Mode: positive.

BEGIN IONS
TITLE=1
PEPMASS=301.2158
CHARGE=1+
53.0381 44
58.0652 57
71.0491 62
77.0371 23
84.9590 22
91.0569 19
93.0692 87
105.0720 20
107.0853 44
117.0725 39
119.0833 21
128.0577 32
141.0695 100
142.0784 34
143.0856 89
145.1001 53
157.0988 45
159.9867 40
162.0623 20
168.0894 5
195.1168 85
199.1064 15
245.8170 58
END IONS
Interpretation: Ion C20H29O2+, likely [M+H]+ of C20H28O2; structure open. It comes off at 4.1 min.

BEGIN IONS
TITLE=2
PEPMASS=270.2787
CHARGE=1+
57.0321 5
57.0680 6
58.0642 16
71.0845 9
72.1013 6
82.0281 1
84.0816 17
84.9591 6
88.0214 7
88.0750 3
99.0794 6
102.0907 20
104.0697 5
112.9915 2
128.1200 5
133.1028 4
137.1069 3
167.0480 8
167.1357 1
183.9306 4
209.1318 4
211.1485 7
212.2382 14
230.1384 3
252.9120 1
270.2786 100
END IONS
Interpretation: Ion C17H36NO+, likely [M+H]+ of C17H35NO; structure open. (p = 0.76). It comes off at 4.1 min.
Fragment ions: 270.2786 C17H36NO+ (precursor); 212.2382 C14H30N+ loss of C3H6O; 102.0907 C5H12NO+; 88.0750 C4H10NO+; 84.0816 C5H10N+; 71.0845 C5H11+; 58.0642 C3H8N+

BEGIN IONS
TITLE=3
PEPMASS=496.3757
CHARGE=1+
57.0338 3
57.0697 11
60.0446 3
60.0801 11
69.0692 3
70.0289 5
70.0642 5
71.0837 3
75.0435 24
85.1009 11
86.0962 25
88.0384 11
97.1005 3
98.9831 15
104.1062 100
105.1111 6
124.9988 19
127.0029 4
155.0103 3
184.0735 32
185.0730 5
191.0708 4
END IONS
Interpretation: A weak lead: LPC O-17:0, C25H54NO6P, [M+H]+. (p = 0.57). It comes off at 4.1 min.
Fragment ions: 184.0735 C5H15NO4P+; 124.9988 C2H6O4P+; 104.1062 C5H14NO+; 98.9831 H4O4P+; 88.0384 C3H6NO2+; 86.0962 C5H12N+; 85.1009 C6H13+; 75.0435 C3H7O2+; 70.0642 C4H8N+; 70.0289 C3H4NO+; 60.0801 C3H10N+; 57.0697 C4H9+

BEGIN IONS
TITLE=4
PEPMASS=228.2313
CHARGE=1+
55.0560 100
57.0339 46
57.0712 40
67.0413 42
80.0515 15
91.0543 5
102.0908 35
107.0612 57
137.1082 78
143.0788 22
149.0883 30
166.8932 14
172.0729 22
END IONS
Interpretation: Composition C14H30NO+; not identified further. This scan alone may not settle the call. Much of the strong signal is not assigned to this ion. It comes off at 4.1 min.

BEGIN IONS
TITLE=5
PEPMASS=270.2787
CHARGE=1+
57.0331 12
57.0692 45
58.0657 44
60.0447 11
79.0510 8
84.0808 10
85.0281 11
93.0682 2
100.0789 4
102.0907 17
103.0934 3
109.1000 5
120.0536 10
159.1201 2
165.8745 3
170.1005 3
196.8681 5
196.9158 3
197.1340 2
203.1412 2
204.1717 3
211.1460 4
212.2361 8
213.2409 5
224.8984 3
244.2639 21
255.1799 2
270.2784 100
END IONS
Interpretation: Ion C17H36NO+, likely [M+H]+ of C17H35NO; structure open. (p = 0.72). It comes off at 4.1 min.
Fragment ions: 270.2784 C17H36NO+ (precursor); 244.2639 C15H34NO+ loss of C2H2; 212.2361 C14H30N+ loss of C3H6O; 102.0907 C5H12NO+; 84.0808 C5H10N+; 60.0447 C2H6NO+; 58.0657 C3H8N+; 57.0692 C4H9+; 57.0331 C3H5O+

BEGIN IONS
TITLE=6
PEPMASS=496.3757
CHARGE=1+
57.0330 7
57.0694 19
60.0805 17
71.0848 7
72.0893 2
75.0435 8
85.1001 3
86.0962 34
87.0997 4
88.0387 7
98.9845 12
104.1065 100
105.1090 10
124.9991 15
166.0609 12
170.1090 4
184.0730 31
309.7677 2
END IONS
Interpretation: A weak lead: LPC O-17:0, C25H54NO6P, [M+H]+. (p = 0.57). It comes off at 4.1 min.
Fragment ions: 184.0730 C5H15NO4P+; 124.9991 C2H6O4P+; 104.1065 C5H14NO+; 98.9845 H4O4P+; 88.0387 C3H6NO2+; 86.0962 C5H12N+; 75.0435 C3H7O2+; 71.0848 C5H11+; 60.0805 C3H10N+; 57.0694 C4H9+; 57.0330 C3H5O+

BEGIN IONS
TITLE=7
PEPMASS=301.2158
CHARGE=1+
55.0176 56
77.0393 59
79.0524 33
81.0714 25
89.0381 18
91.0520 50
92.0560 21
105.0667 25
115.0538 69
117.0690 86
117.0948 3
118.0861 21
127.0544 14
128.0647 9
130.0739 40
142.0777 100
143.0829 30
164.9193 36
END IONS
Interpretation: Ion C20H29O2+, likely [M+H]+ of C20H28O2; structure open. Class: Steroids and steroid derivatives. (p = 0.77). It comes off at 4.1 min.
Fragment ions: 142.0777 C11H10+•; 127.0544 C10H7+; 117.0690 C9H9+; 115.0538 C9H7+; 89.0381 C7H5+; 77.0393 C6H5+; 55.0176 C3H3O+
Chance of each structure for C20H28O2 [M+H]+: 0.39 Etynodiol, C#CC1(O)CCC2C3CCC4=CC(O)CCC4C3CCC21C; 0.08 3.alpha.-Hydroxynorethynodrel, C#CC1(O)CCC2C3CCC4=C(CCC(O)C4)C3CCC21C; 0.06 C#CC1(O)CC2CCC3C4CCC(=O)C4(C)CCC3C2(C)C1; 0.06 C#CC1(O)CCC2C3CCC4CC(=O)CCC4C3CCC21C; 0.41 not listed

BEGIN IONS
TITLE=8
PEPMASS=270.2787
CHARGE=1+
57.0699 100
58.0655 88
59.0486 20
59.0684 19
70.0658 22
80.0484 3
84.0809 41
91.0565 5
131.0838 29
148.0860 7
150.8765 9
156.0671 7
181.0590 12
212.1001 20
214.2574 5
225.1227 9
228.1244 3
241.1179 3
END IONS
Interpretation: Ion formula probably C17H36NO+. This scan alone may not settle the call. (p = 0.88). It comes off at 4.1 min.
Fragment ions: 84.0809 C5H10N+; 70.0658 C4H8N+; 59.0486 C3H7O+; 58.0655 C3H8N+; 57.0699 C4H9+

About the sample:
Organism: Tunicata
Acquired on: 6545 Q-TOF LC/MS
Preparation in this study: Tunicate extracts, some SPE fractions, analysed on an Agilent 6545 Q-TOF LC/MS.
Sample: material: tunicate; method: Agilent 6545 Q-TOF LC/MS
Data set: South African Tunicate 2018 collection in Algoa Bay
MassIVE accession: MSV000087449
